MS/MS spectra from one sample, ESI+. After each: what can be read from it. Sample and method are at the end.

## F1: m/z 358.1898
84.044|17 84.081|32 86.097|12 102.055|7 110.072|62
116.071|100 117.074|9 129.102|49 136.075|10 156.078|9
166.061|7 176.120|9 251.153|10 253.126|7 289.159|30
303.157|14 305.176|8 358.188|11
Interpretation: By mass alone: 116.071 C5H10NO2+, 102.055 C4H8NO2+, 86.097 C5H12N+, 84.081 C5H10N+. Often a marker: 84.081 (lysine or pipecolate immonium); isomers are possible. No confident formula. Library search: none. tR 1.9 min.

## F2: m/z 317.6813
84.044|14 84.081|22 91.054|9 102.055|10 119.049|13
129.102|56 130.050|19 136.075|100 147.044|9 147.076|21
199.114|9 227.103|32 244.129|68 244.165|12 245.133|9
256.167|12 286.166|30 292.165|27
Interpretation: By mass alone: 102.055 C4H8NO2+, 84.081 C5H10N+. Often a marker: 84.081 (lysine or pipecolate immonium); isomers are possible. No confident formula. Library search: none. tR 1.9 min.

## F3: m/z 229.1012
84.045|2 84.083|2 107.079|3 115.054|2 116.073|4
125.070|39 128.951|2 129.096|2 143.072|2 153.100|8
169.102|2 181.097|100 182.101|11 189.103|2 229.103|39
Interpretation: Tentatively cyclo(methionylpropyl), CSCCC1NC(=O)C2CCCN2C1=O or a related isomer (C10H16N2O2S, [M+H]+). (p = 0.57). tR 1.9 min.
Fragment ions: 125.070: C6H9N2O+ (C4H8OS lost); 153.100: C8H13N2O+ (C2H4OS lost); 181.097: C9H13N2O2+ (CH4S lost)
Possible structures for C10H16N2O2S [M+H]+ (probability): cyclo(methionylpropyl), CSCCC1NC(=O)C2CCCN2C1=O: 0.57; something else: 0.43

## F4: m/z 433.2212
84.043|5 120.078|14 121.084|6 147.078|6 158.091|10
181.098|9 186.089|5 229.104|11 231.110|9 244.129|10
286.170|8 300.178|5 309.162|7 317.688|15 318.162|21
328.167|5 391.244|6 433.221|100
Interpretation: No confident formula. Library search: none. tR 2.0 min.

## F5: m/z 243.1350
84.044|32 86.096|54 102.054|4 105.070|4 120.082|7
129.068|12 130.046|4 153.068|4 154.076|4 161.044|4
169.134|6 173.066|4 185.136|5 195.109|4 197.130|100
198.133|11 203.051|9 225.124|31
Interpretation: The ion is C11H19N2O4+. This scan alone may not settle the call. tR 2.0 min.

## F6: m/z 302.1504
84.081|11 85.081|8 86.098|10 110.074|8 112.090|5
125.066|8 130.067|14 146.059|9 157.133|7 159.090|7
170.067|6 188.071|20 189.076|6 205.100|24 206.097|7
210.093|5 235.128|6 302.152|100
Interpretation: Best ion formula, uncertain: C16H20N3O3+. (p = 0.58). tR 2.0 min.
Fragment ions: 84.081: C5H10N+; 146.059: C9H8NO+ (C7H12N2O2 lost); 159.090: C10H11N2+ (C6H9NO3 lost); 188.071: C11H10NO2+ (C5H10N2O lost); 206.097: C15H12N+ (CH8N2O3 lost); 302.152: C16H20N3O3+ precursor
Possible structures for C16H19N3O3 [M+H]+ (probability): prolyltryptophan, O=C(O)C(Cc1c[nH]c2ccccc12)NC(=O)C1CCCN1: 0.31; something else: 0.69

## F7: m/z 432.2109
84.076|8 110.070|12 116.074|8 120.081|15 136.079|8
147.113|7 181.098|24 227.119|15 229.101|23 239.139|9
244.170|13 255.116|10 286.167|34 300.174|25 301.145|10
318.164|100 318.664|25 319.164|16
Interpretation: Best ion formula, uncertain: C20H31N3NaO6+. The call may need more than this one scan. (p = 0.52). tR 2.0 min.
Fragment ions: 120.081: C8H10N+; 227.119: C14H15N2O+; 229.101: C18H13+; 244.170: C16H22NO+ (C4H9N2NaO5 lost); 301.145: C18H21O4+ (C2H10N3NaO2 lost)

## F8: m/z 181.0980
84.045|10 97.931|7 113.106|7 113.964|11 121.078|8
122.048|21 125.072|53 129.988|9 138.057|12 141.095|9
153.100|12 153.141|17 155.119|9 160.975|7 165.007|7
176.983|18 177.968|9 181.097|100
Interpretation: Best ion formula, uncertain: C9H13N2O2+. This scan alone may not settle the call. tR 2.0 min.

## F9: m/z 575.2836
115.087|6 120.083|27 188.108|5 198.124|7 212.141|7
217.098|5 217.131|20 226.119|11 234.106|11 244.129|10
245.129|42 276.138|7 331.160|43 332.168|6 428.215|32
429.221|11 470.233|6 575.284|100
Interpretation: Likely NC(=O)CCC(NC(=O)C1CCCN1C(=O)C1CCCN1C(=O)C(N)Cc1ccccc1)C(=O)NC(CO)C(=O)O or a close isomer (C27H38N6O8, [M+H]+). Class: Polypeptides. (p = 0.73). tR 2.0 min.
Fragment ions: 115.087: C5H11N2O+; 188.108: C12H14NO+; 198.124: C9H16N3O2+; 212.141: C15H18N+; 217.098: C12H13N2O2+; 226.119: C10H16N3O3+; 244.129: C10H18N3O4+; 245.129: C14H17N2O2+; 276.138: C19H18NO+; 331.160: C13H23N4O6+; 575.284: C27H39N6O8+ precursor
Possible structures for C27H38N6O8 [M+H]+ (probability): NC(=O)CCC(NC(=O)C1CCCN1C(=O)C1CCCN1C(=O)C(N)Cc1ccccc1)C(=O)NC(CO)C(=O)O: 0.73; something else: 0.27

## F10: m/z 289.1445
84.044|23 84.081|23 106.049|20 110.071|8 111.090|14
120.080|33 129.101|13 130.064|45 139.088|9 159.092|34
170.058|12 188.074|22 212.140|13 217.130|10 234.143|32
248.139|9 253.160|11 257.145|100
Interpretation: By mass alone: 106.049 C3H8NO3+, 84.081 C5H10N+. Often a marker: 84.081 (lysine or pipecolate immonium); isomers are possible. No confident formula. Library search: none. tR 2.1 min.

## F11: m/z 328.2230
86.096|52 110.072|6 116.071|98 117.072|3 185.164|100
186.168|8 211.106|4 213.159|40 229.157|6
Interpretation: Tentatively Ile-Val-Pro, CCC(C)C(N)C(=O)NC(C(=O)N1CCCC1C(=O)O)C(C)C or a related isomer (C16H29N3O4, [M+H]+). (p = 0.52). tR 2.1 min.
Fragment ions: 86.096: C5H12N+; 110.072: C5H8N3+; 116.071: C5H10NO2+; 185.164: C10H21N2O+ (C6H9NO3 lost); 213.159: C11H21N2O2+ (C5H9NO2 lost)
Possible structures for C16H29N3O4 [M+H]+ (probability): Val-Leu-Pro, CC(C)CC(NC(=O)C(N)C(C)C)C(=O)N1CCCC1C(=O)O: 0.29; Val-Ile-Pro, CCC(C)C(NC(=O)C(N)C(C)C)C(=O)N1CCCC1C(=O)O: 0.14; Ile-Val-Pro, CCC(C)C(N)C(=O)NC(C(=O)N1CCCC1C(=O)O)C(C)C: 0.06; Leu-Val-Pro, CC(C)CC(N)C(=O)NC(C(=O)N1CCCC1C(=O)O)C(C)C: 0.05; something else: 0.46

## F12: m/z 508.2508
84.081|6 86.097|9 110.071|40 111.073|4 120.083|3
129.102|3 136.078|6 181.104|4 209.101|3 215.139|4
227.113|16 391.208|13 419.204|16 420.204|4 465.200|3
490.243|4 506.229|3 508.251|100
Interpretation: Ion C22H34N7O7+, likely [M+H]+ of C22H33N7O7; structure open. Class: Polypeptides. This scan alone may not settle the call. (p = 0.83). tR 2.1 min.
Fragment ions: 84.081: C5H10N+; 86.097: C5H12N+; 110.071: C5H8N3+; 129.102: C6H13N2O+; 215.139: C10H19N2O3+; 391.208: C18H27N6O4+ (C4H7NO3 lost); 419.204: C19H27N6O5+ (C3H7NO2 lost); 490.243: C22H32N7O6+ (H2O lost); 508.251: C22H34N7O7+ precursor
Possible structures for C22H33N7O7 [M+H]+ (probability): CC(C)CC(NC(=O)CNC(=O)C1CCC(=O)N1)C(=O)NC(Cc1cnc[nH]1)C(=O)NC(C)C(=O)O (in silico): 0.10; CCC(C)C(NC(=O)CNC(=O)C1CCC(=O)N1)C(=O)NC(Cc1cnc[nH]1)C(=O)NC(C)C(=O)O (in silico): 0.06; something else: 0.84

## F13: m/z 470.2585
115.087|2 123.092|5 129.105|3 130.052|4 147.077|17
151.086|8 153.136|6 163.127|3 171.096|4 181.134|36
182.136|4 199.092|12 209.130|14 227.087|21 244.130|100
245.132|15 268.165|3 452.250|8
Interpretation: Best ion formula, uncertain: C21H36N5O7+. Another ion of the same compound would help confirm this. (p = 0.63). tR 2.1 min.
Fragment ions: 123.092: C7H11N2+; 147.077: C5H11N2O3+; 151.086: C8H11N2O+; 181.134: C10H17N2O+; 199.092: C5H15N2O6+; 209.130: C16H17+; 452.250: C21H34N5O6+ (H2O lost)

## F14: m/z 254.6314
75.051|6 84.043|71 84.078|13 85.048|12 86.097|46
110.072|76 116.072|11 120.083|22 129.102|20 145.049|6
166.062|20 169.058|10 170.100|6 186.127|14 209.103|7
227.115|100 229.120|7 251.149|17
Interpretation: No confident formula. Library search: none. tR 2.1 min.

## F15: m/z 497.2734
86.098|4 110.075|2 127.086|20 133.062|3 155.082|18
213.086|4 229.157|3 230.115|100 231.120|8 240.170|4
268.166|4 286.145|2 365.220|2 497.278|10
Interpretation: Tentatively CCC(C)C(NC(=O)C1CCCN1C(=O)CN)C(=O)N1CCCC1C(=O)NC(CC(N)=O)C(=O)O or a related isomer (C22H36N6O7, [M+H]+). (p = 0.52). tR 2.1 min.
Fragment ions: 127.086: C6H11N2O+; 155.082: C7H11N2O2+; 240.170: C12H22N3O2+
Possible structures for C22H36N6O7 [M+H]+ (probability): CCC(C)C(NC(=O)C1CCCN1C(=O)CN)C(=O)N1CCCC1C(=O)NC(CC(N)=O)C(=O)O: 0.30; CC(C)CC(NC(=O)C1CCCN1C(=O)CN)C(=O)N1CCCC1C(=O)NC(CC(N)=O)C(=O)O (in silico): 0.10; something else: 0.60

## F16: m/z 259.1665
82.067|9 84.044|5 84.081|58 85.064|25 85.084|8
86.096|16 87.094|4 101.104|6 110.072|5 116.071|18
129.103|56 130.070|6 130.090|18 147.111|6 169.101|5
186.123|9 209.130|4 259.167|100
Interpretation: Best ion formula, uncertain: C12H23N2O4+. Class: Carboxylic acids and derivatives. (p = 0.60). tR 2.1 min.
Fragment ions: 84.044: C4H6NO+ (C8H17NO3 lost); 84.081: C5H10N+ (C7H13NO4 lost); 85.064: C5H9O+ (C7H14N2O3 lost); 86.096: C5H12N+ (C7H11NO4 lost); 116.071: C5H10NO2+ (C7H13NO2 lost); 129.103: C6H13N2O+ (C6H10O3 lost); 259.167: C12H23N2O4+ precursor
Possible structures for C12H22N2O4 [M+H]+ (probability): N6-Cyclopentyloxycarbon-yl-lysine (Cyc), NC(CCCCNC(=O)OC1CCCC1)C(=O)O: 0.15; NCCCCC(NC(=O)C1CCOCC1)C(=O)O (in silico): 0.04; something else: 0.81

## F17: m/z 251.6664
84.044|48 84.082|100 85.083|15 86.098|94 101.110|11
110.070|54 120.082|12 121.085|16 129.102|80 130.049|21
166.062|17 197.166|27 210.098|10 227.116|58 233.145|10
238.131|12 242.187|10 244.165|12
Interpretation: No confident formula. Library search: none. tR 2.1 min.

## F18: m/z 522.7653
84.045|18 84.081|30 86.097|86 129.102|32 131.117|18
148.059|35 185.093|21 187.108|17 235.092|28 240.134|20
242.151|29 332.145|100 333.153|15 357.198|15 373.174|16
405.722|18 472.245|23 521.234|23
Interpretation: By mass alone: 86.097 C5H12N+, 84.081 C5H10N+, 84.045 C4H6NO+. Often a marker: 86.097 (leucine or isoleucine immonium), 84.081 (lysine or pipecolate immonium), 84.045 (glutamate or glutamine fragment); isomers are possible. No confident formula. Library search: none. tR 2.1 min.

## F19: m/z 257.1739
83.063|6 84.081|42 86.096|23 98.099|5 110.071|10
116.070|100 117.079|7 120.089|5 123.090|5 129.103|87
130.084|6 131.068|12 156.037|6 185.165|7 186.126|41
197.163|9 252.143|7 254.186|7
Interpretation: By mass alone: 86.096 C5H12N+, 84.081 C5H10N+. Often a marker: 86.096 (leucine or isoleucine immonium), 84.081 (lysine or pipecolate immonium); isomers are possible. No confident formula. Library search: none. tR 2.2 min.

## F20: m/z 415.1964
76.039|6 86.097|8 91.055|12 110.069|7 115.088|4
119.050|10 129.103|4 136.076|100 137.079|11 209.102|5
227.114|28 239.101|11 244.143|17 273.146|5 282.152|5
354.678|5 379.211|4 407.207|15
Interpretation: By mass alone: 86.097 C5H12N+, 76.039 C2H6NO2+. No confident formula. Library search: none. tR 2.2 min.

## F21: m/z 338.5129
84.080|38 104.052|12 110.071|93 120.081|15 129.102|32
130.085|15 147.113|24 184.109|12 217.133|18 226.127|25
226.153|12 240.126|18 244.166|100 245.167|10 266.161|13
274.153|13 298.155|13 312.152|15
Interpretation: By mass alone: 84.080 C5H10N+. Often a marker: 84.080 (lysine or pipecolate immonium); isomers are possible. No confident formula. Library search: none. tR 2.2 min.

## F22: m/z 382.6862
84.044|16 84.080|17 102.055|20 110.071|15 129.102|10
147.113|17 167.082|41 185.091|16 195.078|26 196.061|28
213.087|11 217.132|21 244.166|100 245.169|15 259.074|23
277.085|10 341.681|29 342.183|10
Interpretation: By mass alone: 102.055 C4H8NO2+, 84.080 C5H10N+. Often a marker: 84.080 (lysine or pipecolate immonium); isomers are possible. No confident formula. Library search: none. tR 2.2 min.

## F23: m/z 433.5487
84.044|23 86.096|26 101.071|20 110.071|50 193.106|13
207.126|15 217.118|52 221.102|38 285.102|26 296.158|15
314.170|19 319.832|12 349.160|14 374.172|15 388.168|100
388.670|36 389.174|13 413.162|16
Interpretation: By mass alone: 101.071 C4H9N2O+, 86.096 C5H12N+. Often a marker: 86.096 (leucine or isoleucine immonium); isomers are possible. No confident formula. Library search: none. tR 2.2 min.

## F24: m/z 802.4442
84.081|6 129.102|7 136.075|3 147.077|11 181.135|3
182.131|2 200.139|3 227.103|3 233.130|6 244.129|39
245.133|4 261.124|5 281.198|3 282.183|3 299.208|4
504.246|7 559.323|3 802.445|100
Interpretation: Tentatively CC(NC(=O)C(N)CCCCN)C(=O)NC(C(=O)N1CCCC1C(=O)NC(Cc1ccc(O)cc1)C(=O)N1CCCC1C(=O)NC(CCC(N)=O)C(=O)O)C(C)C or a related isomer (C38H59N9O10, [M+H]+). Class: Carboxylic acids and derivatives. (p = 0.56). tR 2.2 min.
Fragment ions: 84.081: C5H10N+; 129.102: C6H13N2O+; 136.075: C8H10NO+; 147.077: C5H11N2O3+; 181.135: C10H17N2O+; 200.139: C9H18N3O2+; 299.208: C14H27N4O3+; 802.445: C38H60N9O10+ precursor
Possible structures for C38H59N9O10 [M+H]+ (probability): CC(NC(=O)C(N)CCCCN)C(=O)NC(C(=O)N1CCCC1C(=O)NC(Cc1ccc(O)cc1)C(=O)N1CCCC1C(=O)NC(CCC(N)=O)C(=O)O)C(C)C: 0.56; something else: 0.44

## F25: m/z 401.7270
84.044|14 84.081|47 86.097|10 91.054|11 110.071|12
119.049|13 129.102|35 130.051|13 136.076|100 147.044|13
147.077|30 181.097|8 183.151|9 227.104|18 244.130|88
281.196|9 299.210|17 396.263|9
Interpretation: By mass alone: 86.097 C5H12N+, 84.081 C5H10N+. Often a marker: 84.081 (lysine or pipecolate immonium); isomers are possible. No confident formula. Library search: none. tR 2.2 min.

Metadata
Organism listed for the study: Escherichia coli
MS platform: maXis 4G
Study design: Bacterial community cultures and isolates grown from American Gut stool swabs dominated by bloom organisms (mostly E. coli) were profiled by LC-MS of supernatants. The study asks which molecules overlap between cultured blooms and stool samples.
Medium: tryptic soy broth
Extract: solid-phase extraction, methanol eluate
Material: culture supernatant
Project: AMG Bloom Attack
